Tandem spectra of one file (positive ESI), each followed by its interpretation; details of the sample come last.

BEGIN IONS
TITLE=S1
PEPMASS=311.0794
108.0437 38 C6H6NO+
154.0600 10 C6H8N3O2+ (piece *Nc1cc(OC)nc(OC)n1)
155.0679 6
156.0092 52 C6H6NO2S+ (piece *S(=O)(=O)c1ccc(N)cc1)
156.0755 100 C6H10N3O2+ (piece *Nc1cc(OC)nc(OC)n1)
157.0465 5
157.0788 10
173.0597 8
218.0198 10
219.0220 4
230.0785 4
245.0993 11 C12H13N4O2+ (H2O2S lost)
311.0783 22 C12H15N4O4S+ precursor
END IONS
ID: Likely Sulfadimethoxine, COc1cc(NS(=O)(=O)c2ccc(N)cc2)nc(OC)n1 (C12H14N4O4S, [M+H]+). RT = 4.3 min.
Chance of each structure for C12H14N4O4S [M+H]+: 79% Sulfadimethoxine, COc1cc(NS(=O)(=O)c2ccc(N)cc2)nc(OC)n1; 9% sulphamoprine, COc1cc(OC)nc(NS(=O)(=O)c2ccc(N)cc2)n1; 5% Sulfadoxine, COc1ncnc(NS(=O)(=O)c2ccc(N)cc2)c1OC; 7% none of these

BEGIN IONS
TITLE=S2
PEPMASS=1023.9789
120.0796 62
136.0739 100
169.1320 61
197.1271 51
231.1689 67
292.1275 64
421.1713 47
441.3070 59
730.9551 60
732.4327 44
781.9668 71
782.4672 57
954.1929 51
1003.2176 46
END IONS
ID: No confident formula. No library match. RT = 5.1 min

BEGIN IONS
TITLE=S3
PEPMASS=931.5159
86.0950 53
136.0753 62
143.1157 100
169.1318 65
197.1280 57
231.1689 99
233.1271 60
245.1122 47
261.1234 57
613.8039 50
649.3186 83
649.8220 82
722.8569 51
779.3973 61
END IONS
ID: Low-mass fragments fit 86.0950 C5H12N+. Possible markers: 86.0950 (leucine or isoleucine immonium). No confident formula. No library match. RT = 5.3 min

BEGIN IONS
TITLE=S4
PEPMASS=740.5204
164.0059 6
184.0715 13 C5H15NO4P+
265.2518 11 C18H33O+
306.2768 13 C20H36NO+
308.2935 17 C20H38NO+
339.2899 8
599.5040 6 C39H67O4+
601.5167 5 C39H69O4+
603.5343 100 C39H71O4+
604.5378 27
END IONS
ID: Best ion formula, uncertain: C41H75NO8P+. A better scan would help confirm this. RT = 8.1 min

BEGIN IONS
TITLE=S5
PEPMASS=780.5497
146.9807 15 C2H5NaO4P+
184.0718 100
185.0750 6
575.5043 7 C37H67O4+
597.4854 12
598.4893 5
721.4767 9 C39H71NaO8P+ (C3H9N lost)
722.4842 6
780.5512 22 C42H80NNaO8P+ precursor
END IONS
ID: Best ion formula, uncertain: C42H80NNaO8P+. Class: Glycerophospholipids. RT = 8.3 min

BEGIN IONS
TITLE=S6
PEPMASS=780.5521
146.9801 27 C2H5NaO4P+
184.0719 100
185.0765 4
575.5027 11
576.5052 5
597.4847 23
598.4856 9
721.4778 18 C39H71NaO8P+ (C3H9N lost)
722.4819 8
780.5515 28 C42H80NNaO8P+ precursor
END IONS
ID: Best ion formula, uncertain: C42H80NNaO8P+. Class: Glycerophospholipids. RT = 8.4 min

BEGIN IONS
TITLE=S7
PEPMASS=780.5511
146.9804 22 C2H5NaO4P+
184.0720 100
185.0753 5
575.5034 8 C37H67O4+
576.5061 5
597.4866 16
598.4915 7
721.4789 14 C39H71NaO8P+ (C3H9N lost)
722.4852 5
780.5499 22 C42H80NNaO8P+ precursor
END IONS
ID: Best ion formula, uncertain: C42H80NNaO8P+. Class: Glycerophospholipids. RT = 8.4 min

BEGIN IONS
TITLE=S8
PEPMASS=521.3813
99.0790 9 C6H11O+
127.1112 6 C8H15O+
155.1420 5 C10H19O+
299.2213 20 C17H31O4+
321.2045 6 C17H30NaO4+
322.2022 6
327.2516 10
349.2328 6 C19H34NaO4+
355.2896 7
377.2740 6
383.3175 29
384.3187 11
405.2997 9
521.3821 100 C29H54NaO6+ precursor
END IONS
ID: Ion formula C29H54NaO6+; adduct and structure open. RT = 10.7 min

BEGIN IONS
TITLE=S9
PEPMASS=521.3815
99.0799 4 C6H11O+
123.1123 3
243.1566 17
265.1390 8
271.1914 5 C15H27O4+
355.2819 4
383.3144 13
384.3193 3
405.2995 6
411.3481 19 C25H47O4+
412.3378 4
433.3298 10
434.3307 3
521.3802 100 C29H54NaO6+ precursor
END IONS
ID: Best ion formula, uncertain: C29H54NaO6+. RT = 10.8 min

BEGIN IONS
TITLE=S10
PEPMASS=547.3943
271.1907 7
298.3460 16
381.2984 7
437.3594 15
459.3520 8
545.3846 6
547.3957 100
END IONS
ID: Ion formula C31H56NaO6+; adduct and structure open. A better scan would help confirm this. RT = 10.8 min

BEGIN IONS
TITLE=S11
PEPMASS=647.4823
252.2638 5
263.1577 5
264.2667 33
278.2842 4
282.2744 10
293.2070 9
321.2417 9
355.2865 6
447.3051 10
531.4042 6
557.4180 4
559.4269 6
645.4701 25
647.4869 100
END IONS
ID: Best ion formula, uncertain: C37H68NaO7+. A better scan would help confirm this. RT = 11.1 min

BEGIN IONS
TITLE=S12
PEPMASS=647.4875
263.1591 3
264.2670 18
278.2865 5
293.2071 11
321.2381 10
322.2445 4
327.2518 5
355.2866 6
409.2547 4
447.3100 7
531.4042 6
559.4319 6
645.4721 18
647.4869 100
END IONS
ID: Best ion formula, uncertain: C37H68NaO7+. A better scan would help confirm this. RT = 11.1 min

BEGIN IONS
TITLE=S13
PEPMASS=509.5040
226.2150 9 C14H28NO+
253.2636 8 C16H33N2+
254.2463 90 C16H32NO+
255.2489 19
271.2737 17 C16H35N2O+
281.2953 12 C18H37N2+
282.2784 100 C18H36NO+
283.2817 23
299.3074 15
300.3069 9
310.3092 10 C20H40NO+
509.5053 5 C32H65N2O2+ precursor
END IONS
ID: Tentatively N-[2-(tetradecanoylamino)ethyl]hexadecanamide, CCCCCCCCCCCCCCCC(=O)NCCNC(=O)CCCCCCCCCCCCC or a related isomer (C32H64N2O2, [M+H]+). Class: Fatty Acyls. RT = 11.1 min.
Chance of each structure for C32H64N2O2 [M+H]+: 50% N-[2-(tetradecanoylamino)ethyl]hexadecanamide, CCCCCCCCCCCCCCCC(=O)NCCNC(=O)CCCCCCCCCCCCC; 50% none of these

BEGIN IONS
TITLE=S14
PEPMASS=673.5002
293.2109 9 C18H29O3+
319.2247 9
355.2812 7
419.2773 6
575.5016 8
585.4514 6 C37H61O5+ (C2H9NaO2 lost)
671.4849 23
673.5016 100 C39H70NaO7+ precursor
END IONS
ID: Best ion formula, uncertain: C39H70NaO7+. A better scan would help confirm this. RT = 11.2 min

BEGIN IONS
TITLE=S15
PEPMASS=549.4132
99.0798 5 C6H11O+
127.1103 4 C8H15O+
298.3462 10
299.2201 12
321.2038 4 C17H30NaO4+
327.2527 9 C19H35O4+
349.2360 5 C19H34NaO4+
355.2831 7
377.2648 5 C21H38NaO4+
383.3167 8 C23H43O4+
411.3452 21
412.3501 7
433.3314 7
549.4128 100
END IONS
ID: Best ion formula, uncertain: C31H58NaO6+. RT = 11.2 min

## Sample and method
Source given for the study: food metagenome
Instrument: maXis
Sample metadata: extract: ethanol-water (19:1); material: Parmiggiano Reggiano DOP 30 months; method: C18 reverse phase UHPLC, maXis Impact HD, ESI positive, LC-MS/MS
Title: GFOP - Food - Italy - Italy plate1
Keywords: food, Italy
Repository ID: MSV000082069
